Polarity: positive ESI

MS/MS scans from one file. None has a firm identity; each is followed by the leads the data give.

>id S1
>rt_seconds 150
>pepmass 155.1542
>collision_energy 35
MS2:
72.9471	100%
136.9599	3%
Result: Best ion formula, uncertain: C9H19N2+. This scan alone may not settle the call. Some main peaks are unassigned, so the spectrum may be mixed.

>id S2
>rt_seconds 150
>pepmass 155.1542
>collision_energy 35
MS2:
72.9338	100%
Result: Best ion formula, uncertain: C9H19N2+. This scan alone may not settle the call. Some main peaks are unassigned, so the spectrum may be mixed.

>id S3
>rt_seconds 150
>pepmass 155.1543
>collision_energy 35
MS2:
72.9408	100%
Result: Best ion formula, uncertain: C9H19N2+. This scan alone may not settle the call. Some main peaks are unassigned, so the spectrum may be mixed.

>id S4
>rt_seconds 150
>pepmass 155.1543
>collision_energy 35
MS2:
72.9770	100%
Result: Best ion formula, uncertain: C9H19N2+. This scan alone may not settle the call. Some main peaks are unassigned, so the spectrum may be mixed.

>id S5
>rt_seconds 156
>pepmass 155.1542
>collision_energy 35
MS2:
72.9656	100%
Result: Best ion formula, uncertain: C9H19N2+. This scan alone may not settle the call. Some main peaks are unassigned, so the spectrum may be mixed.

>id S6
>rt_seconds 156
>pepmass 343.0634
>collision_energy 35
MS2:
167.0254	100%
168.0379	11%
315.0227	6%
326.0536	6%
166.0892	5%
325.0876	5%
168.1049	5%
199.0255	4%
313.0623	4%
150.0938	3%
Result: Best ion formula, uncertain: C12H16NaO10+. This ion alone may not settle the call. Some main peaks are unassigned, so the spectrum may be mixed.

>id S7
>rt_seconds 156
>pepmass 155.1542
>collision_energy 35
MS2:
73.0761	100% C3H9N2+
Result: C9H19N2+; most likely C9H18N2 as [M+H]+. No structure assigned.

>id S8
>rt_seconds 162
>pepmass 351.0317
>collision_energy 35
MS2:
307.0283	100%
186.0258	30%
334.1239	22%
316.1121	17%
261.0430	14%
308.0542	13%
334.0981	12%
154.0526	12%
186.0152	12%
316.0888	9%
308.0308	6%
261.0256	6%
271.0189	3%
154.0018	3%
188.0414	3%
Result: Likely metal adduct ion.

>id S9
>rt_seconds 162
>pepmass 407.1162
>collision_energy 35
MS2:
231.0839	100% C8H16NaO6+
232.0870	5%
364.0632	5%
Result: Best ion formula, uncertain: C14H24NaO12+.

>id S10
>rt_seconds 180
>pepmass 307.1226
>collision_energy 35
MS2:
164.0861	100% C5H14N3OS+
279.0269	6%
165.0896	5%
244.1464	4%
279.0470	4%
244.1625	3%
Result: C14H19N4O2S+; most likely C14H19N4O2S as [M]+. No structure assigned. This scan alone may not settle the call.
Possible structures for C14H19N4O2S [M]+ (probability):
  CC(=O)Nc1nc(C)ncc1C[n+]1csc(CCO)c1C (in silico), p=0.18
  CC(=O)OCCc1sc[n+](Cc2cnc(C)nc2N)c1C, p=0.08
  CC(=O)Nc1ccc(C[n+]2csc(CCO)c2C)c(N)n1, p=0.03
  not listed, p=0.71

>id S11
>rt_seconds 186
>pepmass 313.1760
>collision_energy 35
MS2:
169.1336	100% C9H17N2O+
100.0758	20% C5H10NO+
170.1370	6%
Result: Best ion formula, uncertain: C15H25N2O5+.

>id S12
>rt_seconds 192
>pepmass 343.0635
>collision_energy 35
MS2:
166.9794	100% CH4NaO8+
198.9776	31%
Result: Best ion formula, uncertain: C12H16NaO10+. Likely class: Organooxygen compounds. This ion alone may not settle the call.

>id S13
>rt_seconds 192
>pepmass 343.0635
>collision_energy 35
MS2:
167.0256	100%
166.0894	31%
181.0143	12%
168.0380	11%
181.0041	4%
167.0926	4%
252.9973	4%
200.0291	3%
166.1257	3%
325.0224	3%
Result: Best ion formula, uncertain: C12H16NaO10+. This ion alone may not settle the call. Some main peaks are unassigned, so the spectrum may be mixed.

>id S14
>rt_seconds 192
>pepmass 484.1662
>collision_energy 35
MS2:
204.0865	100% C8H14NO5+
384.0600	43%
366.0494	31%
186.0759	19% C8H12NO4+
404.0267	18%
299.0365	6%
320.9805	6%
387.0237	6%
272.1316	6% C9H22NO8+
205.0901	5%
356.1275	5%
306.0285	5% C6H12NO13+
336.9760	5%
385.0635	5%
404.8842	5%
144.0654	4%
302.9706	3%
367.0530	3%
138.0549	3%
308.1509	3%
405.0299	3%
Result: Best ion formula, uncertain: C18H30NO14+.

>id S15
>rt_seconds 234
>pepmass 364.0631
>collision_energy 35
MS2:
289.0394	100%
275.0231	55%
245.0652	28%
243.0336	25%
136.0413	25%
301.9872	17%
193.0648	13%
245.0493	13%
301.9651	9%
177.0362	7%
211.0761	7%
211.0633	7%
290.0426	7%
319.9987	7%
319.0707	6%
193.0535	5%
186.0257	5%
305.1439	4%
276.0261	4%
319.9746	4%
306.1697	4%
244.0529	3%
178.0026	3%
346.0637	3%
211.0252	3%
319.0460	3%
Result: Likely calcium adduct ion: CaC16H20O5S+.

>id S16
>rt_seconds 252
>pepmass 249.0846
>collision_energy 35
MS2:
152.0318	100% C5H7NNaO3+
231.0740	66% C10H12N2NaO3+
221.0107	55%
230.1184	25%
168.0655	23% C8H10NO3+
193.1223	17%
136.0618	15% C4H10NO4+
202.1269	14%
226.0019	11%
186.0219	10%
169.0689	8%
202.0863	8%
203.0002	8%
230.0481	8%
230.1025	7%
231.1235	7%
208.0280	6%
232.0276	5%
230.0672	5%
188.0706	5%
222.0430	5%
204.0325	5%
202.1073	4%
232.0973	4%
126.0550	4% C6H8NO2+
182.0124	4%
188.1069	4%
222.9926	4%
205.0966	4%
232.0795	4%
232.0615	3%
249.0854	3% precursor
153.0351	3%
234.9688	3%
Result: Best ion formula, uncertain: C10H14N2NaO4+.
